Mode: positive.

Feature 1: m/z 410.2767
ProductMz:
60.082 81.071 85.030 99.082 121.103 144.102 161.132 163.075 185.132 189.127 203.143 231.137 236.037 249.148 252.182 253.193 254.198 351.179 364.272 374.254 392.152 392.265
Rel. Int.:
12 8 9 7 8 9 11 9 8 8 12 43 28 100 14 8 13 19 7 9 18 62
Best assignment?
Precursor loses H2O to 392.265. Fragments with one fitting formula: 161.132 C12H17+, 144.102 C7H14NO2+. Formula: undetermined. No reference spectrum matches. Retention time: 12.6 min.

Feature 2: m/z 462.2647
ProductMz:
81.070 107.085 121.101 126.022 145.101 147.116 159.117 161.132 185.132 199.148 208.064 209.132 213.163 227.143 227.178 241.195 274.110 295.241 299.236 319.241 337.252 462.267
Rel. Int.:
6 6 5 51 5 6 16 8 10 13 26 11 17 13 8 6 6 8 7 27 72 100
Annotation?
Ion formula probably C26H40NO4S+. Retention time: 12.5 min.
Annotated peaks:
  m/z 81.070 C6H9+
  m/z 107.085 C8H11+
  m/z 121.101 C9H13+
  m/z 126.022 C2H8NO3S+
  m/z 145.101 C11H13+
  m/z 147.116 C11H15+
  m/z 159.117 C12H15+
  m/z 161.132 C12H17+
  m/z 185.132 C14H17+
  m/z 199.148 C15H19+
  m/z 208.064 C7H14NO4S+
  m/z 209.132 C16H17+
  m/z 213.163 C16H21+
  m/z 227.143 C16H19O+
  m/z 227.178 C17H23+
  m/z 241.195 C18H25+
  m/z 274.110 C12H20NO4S+
  m/z 295.241 C22H31+
  m/z 299.236 C21H31O+
  m/z 319.241 C24H31+
  m/z 337.252 C24H33O+
  m/z 462.267 C26H40NO4S+ precursor

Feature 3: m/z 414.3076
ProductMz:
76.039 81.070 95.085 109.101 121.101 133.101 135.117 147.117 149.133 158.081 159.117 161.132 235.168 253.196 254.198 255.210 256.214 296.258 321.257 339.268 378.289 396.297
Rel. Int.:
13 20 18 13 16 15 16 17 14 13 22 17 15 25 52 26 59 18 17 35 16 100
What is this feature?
Precursor loses H2O to 396.297. Fragments with one fitting formula: 161.132 C12H17+, 159.117 C12H15+, 158.081 C7H12NO3+, 149.133 C11H17+, 147.117 C11H15+, 135.117 C10H15+, 133.101 C10H13+, 121.101 C9H13+, 109.101 C8H13+, 95.085 C7H11+, 81.070 C6H9+, 76.039 C2H6NO2+. Formula: undetermined. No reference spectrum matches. Retention time: 12.5 min.

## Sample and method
Organism or sample type: Homo sapiens
Method: LC-MS/MS positive, data-dependent MS2 setting IE2
Material: meconium
Dataset: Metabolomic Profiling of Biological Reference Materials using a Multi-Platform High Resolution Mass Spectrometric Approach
